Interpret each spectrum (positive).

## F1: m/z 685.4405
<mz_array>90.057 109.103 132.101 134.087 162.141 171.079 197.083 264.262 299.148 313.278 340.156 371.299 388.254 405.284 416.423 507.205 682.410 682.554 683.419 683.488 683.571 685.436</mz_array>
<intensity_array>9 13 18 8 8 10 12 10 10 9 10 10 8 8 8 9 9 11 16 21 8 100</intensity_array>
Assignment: Best ion formula, uncertain: C42H63NaO4P+. This ion alone may not settle the call. Eluted at 666 s.

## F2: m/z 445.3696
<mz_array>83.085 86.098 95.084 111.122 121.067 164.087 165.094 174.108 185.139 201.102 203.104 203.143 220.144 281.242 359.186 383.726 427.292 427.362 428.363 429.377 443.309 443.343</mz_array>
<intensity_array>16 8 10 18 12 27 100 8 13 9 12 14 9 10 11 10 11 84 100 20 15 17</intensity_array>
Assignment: Best ion formula, uncertain: C29H49O3+. Much of the strong signal is not assigned to this ion. Eluted at 667 s.

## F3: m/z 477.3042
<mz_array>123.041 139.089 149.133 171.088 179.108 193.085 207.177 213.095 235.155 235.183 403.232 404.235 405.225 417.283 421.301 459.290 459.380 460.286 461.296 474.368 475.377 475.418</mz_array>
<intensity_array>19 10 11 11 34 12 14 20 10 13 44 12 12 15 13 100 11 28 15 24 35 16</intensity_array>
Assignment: Mass differences fit H2O to 459.290, C2H4O2 to 417.283. By mass alone: 149.133 C11H17+. Eluted at 669 s.

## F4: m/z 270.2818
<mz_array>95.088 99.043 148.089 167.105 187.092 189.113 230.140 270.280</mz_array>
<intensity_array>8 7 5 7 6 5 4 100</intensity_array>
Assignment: Composition C17H36NO+; not identified further. A better scan would help confirm this. Eluted at 670 s.

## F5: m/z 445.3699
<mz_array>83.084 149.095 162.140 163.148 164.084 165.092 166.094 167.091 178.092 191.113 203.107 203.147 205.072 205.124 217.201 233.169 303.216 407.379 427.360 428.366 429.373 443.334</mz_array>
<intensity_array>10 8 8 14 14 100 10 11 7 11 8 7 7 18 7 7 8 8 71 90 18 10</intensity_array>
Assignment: Likely formula C29H48O3 ([M+H]+, ion C29H49O3+). Eluted at 670 s.
Fragment ions: 83.084 C6H11+; 149.095 C10H13O+; 163.148 C12H19+; 165.092 C10H13O2+; 203.107 C13H15O2+; 205.124 C13H17O2+; 427.360 C29H47O2+ (H2O lost)
Ranked candidates for C29H48O3 [M+H]+: Cc1c(C)c2c(c(C)c1O)CC(=O)C(C)(CCCC(C)CCCC(C)CCCC(C)C)O2, p=0.04; Cc1c(C)c2c(c(C)c1O)CCC(C)(CCCC(C)CCCC(C)CCCC(C)C=O)O2 (in silico), p=0.03; Cc1c(C)c2c(c(C)c1O)CCC(C)(CCCC(C)CCCC(C)CCCC1(C)CO1)O2 (in silico), p=0.03; other, p=0.90

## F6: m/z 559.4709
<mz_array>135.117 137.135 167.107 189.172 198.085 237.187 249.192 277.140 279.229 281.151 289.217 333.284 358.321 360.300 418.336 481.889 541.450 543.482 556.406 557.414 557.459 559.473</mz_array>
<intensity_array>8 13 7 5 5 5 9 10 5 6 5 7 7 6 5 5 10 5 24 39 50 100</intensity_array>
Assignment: Best ion formula, uncertain: C36H63O4+. A better scan would help confirm this. Eluted at 670 s.

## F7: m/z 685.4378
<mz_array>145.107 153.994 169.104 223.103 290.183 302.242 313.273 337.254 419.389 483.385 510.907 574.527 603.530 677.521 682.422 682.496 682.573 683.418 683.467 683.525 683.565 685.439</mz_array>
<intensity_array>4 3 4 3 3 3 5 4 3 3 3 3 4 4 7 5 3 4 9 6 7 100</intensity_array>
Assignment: Composition C42H63NaO4P+; not identified further. This ion alone may not settle the call. Eluted at 671 s.

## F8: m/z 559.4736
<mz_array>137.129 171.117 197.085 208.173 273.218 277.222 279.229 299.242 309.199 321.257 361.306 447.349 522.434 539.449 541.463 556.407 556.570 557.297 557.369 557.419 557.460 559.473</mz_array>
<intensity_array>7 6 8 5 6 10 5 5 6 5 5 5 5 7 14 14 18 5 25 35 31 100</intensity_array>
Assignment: Best ion formula, uncertain: C36H63O4+. A better scan would help confirm this. Eluted at 671 s.

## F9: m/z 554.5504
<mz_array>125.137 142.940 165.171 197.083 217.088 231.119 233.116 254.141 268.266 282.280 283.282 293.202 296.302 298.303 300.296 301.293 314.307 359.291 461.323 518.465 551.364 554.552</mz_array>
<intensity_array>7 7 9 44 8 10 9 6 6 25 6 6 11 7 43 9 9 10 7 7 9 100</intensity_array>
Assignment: Best ion formula, uncertain: C35H72NO3+. A better scan would help confirm this. Eluted at 671 s.

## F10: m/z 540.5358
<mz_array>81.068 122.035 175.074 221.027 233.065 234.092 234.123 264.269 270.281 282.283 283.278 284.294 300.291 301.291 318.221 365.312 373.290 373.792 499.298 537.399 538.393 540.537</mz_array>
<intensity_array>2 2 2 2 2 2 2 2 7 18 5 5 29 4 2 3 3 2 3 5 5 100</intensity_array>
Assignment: Best ion formula, uncertain: C34H70NO3+. A better scan would help confirm this. Eluted at 673 s.
Fragment ions: 264.269 C18H34N+; 270.281 C17H36NO+; 284.294 C18H38NO+; 300.291 C18H38NO2+; 540.537 precursor

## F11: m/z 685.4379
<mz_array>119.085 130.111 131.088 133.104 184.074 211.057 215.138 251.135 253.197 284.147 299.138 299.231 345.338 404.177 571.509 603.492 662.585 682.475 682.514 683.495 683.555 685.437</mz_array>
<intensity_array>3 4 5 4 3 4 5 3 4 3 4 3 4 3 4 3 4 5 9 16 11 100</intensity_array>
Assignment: Composition C42H63NaO4P+; not identified further. This ion alone may not settle the call. Eluted at 673 s.

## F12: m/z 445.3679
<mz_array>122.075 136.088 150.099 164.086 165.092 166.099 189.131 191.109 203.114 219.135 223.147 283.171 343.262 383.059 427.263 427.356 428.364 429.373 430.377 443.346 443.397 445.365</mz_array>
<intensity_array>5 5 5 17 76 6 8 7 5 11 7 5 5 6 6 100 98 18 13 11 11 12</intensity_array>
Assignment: Likely formula C29H48O3 ([M+H]+, ion C29H49O3+). Eluted at 673 s.
Fragment ions: 165.092 C10H13O2+; 191.109 C12H15O2+; 223.147 C17H19+; 343.262 C23H35O2+; 427.356 C29H47O2+ (H2O lost); 445.365 precursor
Ranked candidates for C29H48O3 [M+H]+: Cc1c(C)c2c(c(C)c1O)CC(=O)C(C)(CCCC(C)CCCC(C)CCCC(C)C)O2, p=0.04; Cc1c(C)c2c(c(C)c1O)CCC(C)(CCCC(C)CCCC(C)CCCC(C)C=O)O2 (in silico), p=0.03; Cc1c(C)c2c(c(C)c1O)CCC(C)(CCCC(C)CCCC(C)CCCC1(C)CO1)O2 (in silico), p=0.03; other, p=0.90

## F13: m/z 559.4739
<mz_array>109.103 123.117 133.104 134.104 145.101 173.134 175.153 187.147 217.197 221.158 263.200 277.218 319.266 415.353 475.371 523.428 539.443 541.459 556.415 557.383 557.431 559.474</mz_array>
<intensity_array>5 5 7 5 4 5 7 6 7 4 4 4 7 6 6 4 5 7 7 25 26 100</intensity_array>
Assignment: Best ion formula, uncertain: C36H63O4+. A better scan would help confirm this. Eluted at 674 s.

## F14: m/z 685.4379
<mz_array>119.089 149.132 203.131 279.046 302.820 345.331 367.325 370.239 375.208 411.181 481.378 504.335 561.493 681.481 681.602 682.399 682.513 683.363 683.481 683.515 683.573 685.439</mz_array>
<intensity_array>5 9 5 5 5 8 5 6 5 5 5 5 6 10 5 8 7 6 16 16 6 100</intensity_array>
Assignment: Composition C42H63NaO4P+; not identified further. This ion alone may not settle the call. Eluted at 674 s.

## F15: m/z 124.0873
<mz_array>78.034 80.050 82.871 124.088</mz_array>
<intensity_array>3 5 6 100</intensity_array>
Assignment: Likely formula C6H9N3 ([M+H]+, ion C6H10N3+). Eluted at 675 s.
Fragment ions: 78.034 C5H4N+ (CH6N2 lost); 80.050 C5H6N+ (CH4N2 lost); 124.088 precursor
Ranked candidates for C6H9N3 [M+H]+: 4-methylpyridine-2,3-diamine, Cc1ccnc(N)c1N, p=0.37; 3-methylpyridine-2,4-diamine, Cc1c(N)ccnc1N, p=0.03; other, p=0.60

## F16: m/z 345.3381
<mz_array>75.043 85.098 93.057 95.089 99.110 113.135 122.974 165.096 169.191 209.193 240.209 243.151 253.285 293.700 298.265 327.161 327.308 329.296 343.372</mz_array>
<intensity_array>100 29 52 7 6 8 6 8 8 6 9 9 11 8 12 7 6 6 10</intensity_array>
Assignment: Composition C21H45O3+; not identified further. A better scan would help confirm this. Eluted at 675 s.

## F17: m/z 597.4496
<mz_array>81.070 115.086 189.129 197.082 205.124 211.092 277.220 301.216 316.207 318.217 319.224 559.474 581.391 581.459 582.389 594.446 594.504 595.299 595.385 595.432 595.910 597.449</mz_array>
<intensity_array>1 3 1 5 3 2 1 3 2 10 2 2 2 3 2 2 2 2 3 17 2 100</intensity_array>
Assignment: Best ion formula, uncertain: C38H61O5+. A better scan would help confirm this. Eluted at 678 s.

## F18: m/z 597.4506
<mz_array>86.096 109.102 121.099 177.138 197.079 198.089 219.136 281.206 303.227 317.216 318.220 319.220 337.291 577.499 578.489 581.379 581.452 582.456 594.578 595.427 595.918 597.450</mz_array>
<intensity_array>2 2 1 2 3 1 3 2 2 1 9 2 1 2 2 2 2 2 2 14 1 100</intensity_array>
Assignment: By mass alone: 109.102 C8H13+, 86.096 C5H12N+. Eluted at 679 s.

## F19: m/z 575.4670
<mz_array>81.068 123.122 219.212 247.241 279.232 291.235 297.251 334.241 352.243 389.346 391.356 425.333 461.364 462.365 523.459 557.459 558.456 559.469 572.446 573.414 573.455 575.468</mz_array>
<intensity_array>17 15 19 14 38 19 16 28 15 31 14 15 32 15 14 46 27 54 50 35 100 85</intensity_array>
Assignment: Best ion formula, uncertain: C36H63O5+. A better scan would help confirm this. Eluted at 680 s.

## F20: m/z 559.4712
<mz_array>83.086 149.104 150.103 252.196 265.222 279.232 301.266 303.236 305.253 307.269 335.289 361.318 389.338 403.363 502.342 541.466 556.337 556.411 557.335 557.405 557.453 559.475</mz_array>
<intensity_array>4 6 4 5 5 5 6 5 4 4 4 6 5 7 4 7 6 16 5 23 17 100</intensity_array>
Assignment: Best ion formula, uncertain: C36H63O4+. A better scan would help confirm this. Eluted at 680 s.

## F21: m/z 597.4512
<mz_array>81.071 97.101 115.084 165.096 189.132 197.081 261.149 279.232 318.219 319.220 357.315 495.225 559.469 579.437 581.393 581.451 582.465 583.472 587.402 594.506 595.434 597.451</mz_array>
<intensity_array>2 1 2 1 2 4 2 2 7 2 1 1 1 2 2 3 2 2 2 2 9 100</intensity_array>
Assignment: Best ion formula, uncertain: C38H61O5+. A better scan would help confirm this. Eluted at 680 s.

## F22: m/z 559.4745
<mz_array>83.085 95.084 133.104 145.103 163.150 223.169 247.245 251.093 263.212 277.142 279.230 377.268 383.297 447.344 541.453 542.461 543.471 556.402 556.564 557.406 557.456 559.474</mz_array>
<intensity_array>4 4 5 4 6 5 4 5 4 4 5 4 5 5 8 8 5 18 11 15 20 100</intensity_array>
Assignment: Best ion formula, uncertain: C36H63O4+. A better scan would help confirm this. Eluted at 681 s.

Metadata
Organism or sample type: Mus musculus
Acquired on: maXis
Preparation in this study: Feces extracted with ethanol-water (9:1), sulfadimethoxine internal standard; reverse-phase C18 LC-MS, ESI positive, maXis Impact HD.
Sample metadata: antibiotics: none; material: feces; method: reverse phase C18, ESI positive, maXis Impact HD; treatment: high-fat diet; genotype: Rag1 knockout; extract: ethanol-water (9:1); time: 11 months; strain: C57Bl/6; health: NASH, obese, no b or t cells
Title: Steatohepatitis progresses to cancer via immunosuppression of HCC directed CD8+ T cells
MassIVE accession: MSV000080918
